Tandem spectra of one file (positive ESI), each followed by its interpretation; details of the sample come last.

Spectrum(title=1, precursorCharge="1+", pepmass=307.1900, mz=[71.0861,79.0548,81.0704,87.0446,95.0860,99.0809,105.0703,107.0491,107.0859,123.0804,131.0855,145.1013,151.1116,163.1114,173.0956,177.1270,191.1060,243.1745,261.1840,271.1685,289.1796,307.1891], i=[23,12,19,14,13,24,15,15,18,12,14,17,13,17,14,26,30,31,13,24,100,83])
Precursor loses H2O to 289.1796, 2 H2O to 271.1685, CH2O2 to 261.1840, CH2O2 + H2O to 243.1745. Small ions: 151.1116 C10H15O+, 145.1013 C11H13+, 131.0855 C10H11+, 123.0804 C8H11O+, 107.0859 C8H11+, 107.0491 C7H7O+, 105.0703 C8H9+, 99.0809 C6H11O+, 95.0860 C7H11+, 87.0446 C4H7O2+, 81.0704 C6H9+, 79.0548 C6H7+, 71.0861 C5H11+. Observed at 250 s.

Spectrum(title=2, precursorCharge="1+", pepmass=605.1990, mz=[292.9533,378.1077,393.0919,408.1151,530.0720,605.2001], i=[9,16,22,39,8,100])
Composition C31H34NaO11+; not identified further. This scan alone may not settle the call. Observed at 244 s.

Spectrum(title=3, precursorCharge="1+", pepmass=585.2332, mz=[84.0799,111.0442,121.0290,151.0387,153.0543,181.0487,195.0640,236.9140,253.0849,281.1179,313.1067,313.1429,327.1219,328.1278,331.1510,341.1372,359.1487,360.1521,371.1476,372.1559], i=[4,9,9,30,38,5,5,5,9,5,15,6,56,14,8,8,100,15,9,6], label=["","C6H7O2+","C7H5O2+","C8H7O3+","C8H9O3+","","","","","C18H17O3+","C18H17O5+","","","","","","C20H23O6+","","",""])
C31H37O11+; most likely C31H36O11 as [M+H]+. No structure assigned. Estimated probability 0.85. Observed at 240 s.
Possible structures for C31H36O11 [M+H]+ (probability): COc1cc(C(=O)C(CO)Oc2c(OC)cc(C3Oc4c(OC)cc(CCCO)cc4C3CO)cc2OC)ccc1O (in silico) 0.17; COC1=CC2(C=C(OC)C1=O)C(CO)C(c1ccc(O)c(OC)c1)OC2C(CO)Oc1ccc(C=CCO)cc1OC 0.03; other 0.80

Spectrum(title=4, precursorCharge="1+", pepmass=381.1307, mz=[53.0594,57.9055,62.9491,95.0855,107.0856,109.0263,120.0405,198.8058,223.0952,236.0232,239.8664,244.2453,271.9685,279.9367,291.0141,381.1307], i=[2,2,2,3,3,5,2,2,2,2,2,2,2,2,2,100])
C20H22NaO6+; most likely C20H22O6 as [M+Na]+. No structure assigned. Observed at 249 s.

Spectrum(title=5, precursorCharge="1+", pepmass=157.1222, mz=[55.0550,56.9656,57.0343,57.0706,67.0549,69.0705,71.0499,71.0862,79.0548,81.0704,83.0497,93.0703,95.0860,97.0652,97.1016,99.0807,115.9642,121.1013,125.0026,129.0696,139.1116,157.1220], i=[49,7,8,9,15,100,6,17,23,24,65,46,24,29,42,6,13,20,10,8,44,33], label=["C4H7+ loss of C5H10O2","","C3H5O+ loss of C6H12O","C4H9+ loss of C5H8O2","C5H7+ loss of C4H10O2","C5H9+ loss of C4H8O2","C4H7O+ loss of C5H10O","C5H11+ loss of C4H6O2","C6H7+ loss of C3H10O2","C6H9+ loss of C3H8O2","C5H7O+ loss of C4H10O","C7H9+ loss of C2H8O2","C7H11+ loss of C2H6O2","C6H9O+ loss of C3H8O","C7H13+ loss of C2H4O2","C6H11O+ loss of C3H6O","","C9H13+ loss of 2 H2O","","","C9H15O+ loss of H2O","C9H17O2+ (precursor)"])
[M+H]+ of C9H16O2; a weak lead is Delta-nonalactone, CCCCC1CCCC(=O)O1 or something close to it. Class: Lactones. Estimated probability 0.50. Observed at 242 s.
Possible structures for C9H16O2 [M+H]+ (probability): Delta-nonalactone, CCCCC1CCCC(=O)O1 0.28; -Nonanolactone, CCCCCC1CCC(=O)O1 0.14; 3-Methyl-4-octanolide, CCCCC1OC(=O)CC1C 0.05; 4-Hydroxynonenal, CCCCCC(O)C=CC=O 0.03; other 0.50

Spectrum(title=6, precursorCharge="1+", pepmass=315.1564, mz=[95.0859,107.0859,119.0857,145.1011,147.0802,147.1168,161.0958,171.1164,195.1171,209.1335,211.1483,213.1276,225.1634,227.1790,241.1945,251.1791,254.1649,269.1898,270.1938,297.1463,297.1844,315.1563], i=[10,3,4,13,7,4,6,4,3,4,7,4,6,12,3,14,5,37,3,5,8,100], label=["C7H11+","C8H11+","C9H11+ loss of C8H13NaO4","C11H13+ loss of C6H11NaO4","C10H11O+ loss of C7H13NaO3","C11H15+ loss of C6H9NaO4","C11H13O+ loss of C6H11NaO3","C13H15+ loss of C4H9NaO4","C15H15+ loss of C2H9NaO4","C16H17+ loss of CH7NaO4","C16H19+ loss of CH5NaO4","C15H17O+ loss of C2H7NaO3","","","","","C16H23NaO+•","","","C17H22NaO3+ loss of H2O","","C17H24NaO4+ (precursor)"])
C17H24NaO4+; most likely C17H24O4 as [M+Na]+. No structure assigned. Estimated probability 0.79. Observed at 242 s.

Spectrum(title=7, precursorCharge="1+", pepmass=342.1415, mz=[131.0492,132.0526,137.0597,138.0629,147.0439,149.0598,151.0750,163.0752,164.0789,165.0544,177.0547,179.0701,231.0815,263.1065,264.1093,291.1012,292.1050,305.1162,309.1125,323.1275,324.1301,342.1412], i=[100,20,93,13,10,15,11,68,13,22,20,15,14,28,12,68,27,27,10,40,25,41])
Likely calcium adduct ion: CaC15H28NO3S+. Estimated probability 0.63. Observed at 250 s.

Spectrum(title=8, precursorCharge="1+", pepmass=425.2146, mz=[67.0554,99.0880,109.1015,123.0428,130.0291,133.1019,134.8433,154.8843,209.0787,265.1064,335.2197,425.2091], i=[10,11,12,14,11,12,11,13,75,19,19,100], label=["","","C8H13+","C5H8NaO2+","","C10H13+","","","C9H14NaO4+","","C18H32NaO4+ loss of C2H2O4",""])
Ion formula probably C20H34NaO8+. Another ion of the same compound would help confirm this. Estimated probability 0.56. Observed at 246 s.

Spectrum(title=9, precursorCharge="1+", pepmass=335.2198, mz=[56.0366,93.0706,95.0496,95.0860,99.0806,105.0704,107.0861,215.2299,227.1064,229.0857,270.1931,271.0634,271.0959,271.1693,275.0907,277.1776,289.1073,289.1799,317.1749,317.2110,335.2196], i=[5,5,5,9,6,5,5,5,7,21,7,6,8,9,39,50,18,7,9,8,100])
Ion formula probably C18H32NaO4+. Another ion of the same compound would help confirm this. Observed at 247 s.

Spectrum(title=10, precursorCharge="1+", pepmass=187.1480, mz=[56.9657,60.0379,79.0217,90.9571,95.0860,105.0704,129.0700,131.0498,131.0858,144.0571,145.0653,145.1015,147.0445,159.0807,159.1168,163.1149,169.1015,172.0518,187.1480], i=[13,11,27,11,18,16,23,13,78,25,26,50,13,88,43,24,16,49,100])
Composition C14H19+; not identified further. This scan alone may not settle the call. Observed at 244 s.

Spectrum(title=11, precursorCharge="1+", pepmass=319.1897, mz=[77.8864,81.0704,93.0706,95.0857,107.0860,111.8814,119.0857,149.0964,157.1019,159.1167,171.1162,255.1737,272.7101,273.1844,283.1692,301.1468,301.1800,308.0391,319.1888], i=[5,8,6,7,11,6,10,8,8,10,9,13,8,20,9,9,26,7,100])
Precursor loses H2O to 301.1800, 2 H2O to 283.1692, CH2O2 to 273.1844, CH2O2 + H2O to 255.1737. Small ions: 159.1167 C12H15+, 157.1019 C12H13+, 149.0964 C10H13O+, 119.0857 C9H11+, 107.0860 C8H11+, 95.0857 C7H11+, 81.0704 C6H9+. Observed at 238 s.

Spectrum(title=12, precursorCharge="1+", pepmass=227.1065, mz=[91.0547,99.0445,103.0547,105.0704,107.0496,115.0545,117.0701,121.0649,123.0443,125.0962,129.0700,131.0857,135.0442,141.0703,143.0856,149.0597,166.0777,167.0857,194.0722,195.0807,212.0830,227.1067], i=[20,3,6,4,3,4,36,16,6,3,6,7,6,3,10,33,3,12,4,7,9,100], label=["C7H7+ loss of C8H8O2","C5H7O2+ loss of C10H8","C8H7+ loss of C7H8O2","C8H9+ loss of C7H6O2","C7H7O+ loss of C8H8O","C9H7+ loss of C6H8O2","C9H9+ loss of C6H6O2","C8H9O+ loss of C7H6O","C7H7O2+ loss of C8H8","","C10H9+ loss of C5H6O2","C10H11+ loss of C5H4O2","C8H7O2+ loss of C7H8","C11H9+ loss of C4H6O2","C11H11+ loss of C4H4O2","C9H9O2+ loss of C6H6","","C13H11+ loss of C2H4O2","C14H10O+•","C14H11O+ loss of CH4O","C14H12O2+•","C15H15O2+ (precursor)"])
Tentatively Pinosylvin methyl ether, COc1cc(O)cc(C=Cc2ccccc2)c1 (C15H14O2, [M+H]+). Class: Stilbenes. Estimated probability 0.65. Observed at 245 s.
Possible structures for C15H14O2 [M+H]+ (probability): Pinosylvin methyl ether, COc1cc(O)cc(C=Cc2ccccc2)c1 0.65; C=C1C(OC)=CC(=O)C1C=Cc1ccccc1 0.04; 5-methoxy-2-[(E)-2-phenylethenyl]phenol, COc1ccc(C=Cc2ccccc2)c(O)c1 0.03; other 0.28

Spectrum(title=13, precursorCharge="1+", pepmass=551.1914, mz=[105.0339,121.0650,151.0390,165.0546,166.0580,179.0313,289.0695,371.1122,477.1528], i=[16,77,5,100,4,12,7,6,8], label=["C7H5O+","C8H9O+","C8H7O3+","C9H9O3+","","","","C20H19O7+ loss of C10H12O3",""])
Ion formula probably C30H31O10+. Estimated probability 0.50. Observed at 247 s.

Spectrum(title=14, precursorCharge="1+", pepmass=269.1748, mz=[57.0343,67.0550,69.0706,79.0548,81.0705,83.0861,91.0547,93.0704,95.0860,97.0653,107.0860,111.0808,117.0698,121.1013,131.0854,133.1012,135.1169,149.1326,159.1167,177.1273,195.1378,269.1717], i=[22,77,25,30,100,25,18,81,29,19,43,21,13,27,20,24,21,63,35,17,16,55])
Small ions: 149.1326 C11H17+, 135.1169 C10H15+, 133.1012 C10H13+, 121.1013 C9H13+, 111.0808 C7H11O+, 107.0860 C8H11+, 97.0653 C6H9O+, 95.0860 C7H11+, 93.0704 C7H9+, 91.0547 C7H7+, 83.0861 C6H11+, 81.0705 C6H9+, 79.0548 C6H7+. Commonly read as 91.0547 (benzyl or tropylium), though other structures fit. Observed at 248 s.

Spectrum(title=15, precursorCharge="1+", pepmass=315.1953, mz=[95.0858,107.0854,109.1013,121.1015,131.0856,147.0804,147.1167,149.0960,161.0960,163.1115,169.1012,171.1170,187.1115,211.1478,225.1637,227.1785,251.1796,269.1896,275.1638,283.0961,297.1840,315.1950], i=[9,5,5,9,4,61,4,5,11,9,4,4,7,5,4,8,9,39,5,5,7,100], label=["C7H11+","C8H11+","C8H13+","C9H13+ loss of C11H14O3","C10H11+ loss of C10H16O3","C10H11O+ loss of C10H16O2","C11H15+ loss of C9H12O3","C10H13O+ loss of C10H14O2","C11H13O+ loss of C9H14O2","C11H15O+ loss of C9H12O2","C13H13+ loss of C7H14O3","C13H15+ loss of C7H12O3","C13H15O+ loss of C7H12O2","C16H19+ loss of C4H8O3","C17H21+ loss of C3H6O3","","C19H23+ loss of CH2O2 + H2O","C19H25O+ loss of CH2O2","C17H23O3+ loss of C3H4","","","C20H27O3+ (precursor)"])
C20H27O3+; most likely C20H26O3 as [M+H]+. No structure assigned. Estimated probability 0.74. Observed at 240 s.
Possible structures for C20H26O3 [M+H]+ (probability): CC(C)c1ccc2c(c1)C(=O)CC1C(C)(C(=O)O)CCCC21C 0.15; C=C(C)c1ccc2c(c1)CCC1C(C)(CCCC1(C)C(=O)O)O2 0.04; 12-Oxograndiflorenic acid, C=C1CC23CCC4C(C)(C(=O)O)CCCC4(C)C2=CC(=O)C1C3 0.03; other 0.78

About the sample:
MS platform: Q Exactive
Method: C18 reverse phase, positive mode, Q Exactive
Run type: blank
Project: ONR Primary - Stool and Plasma
Repository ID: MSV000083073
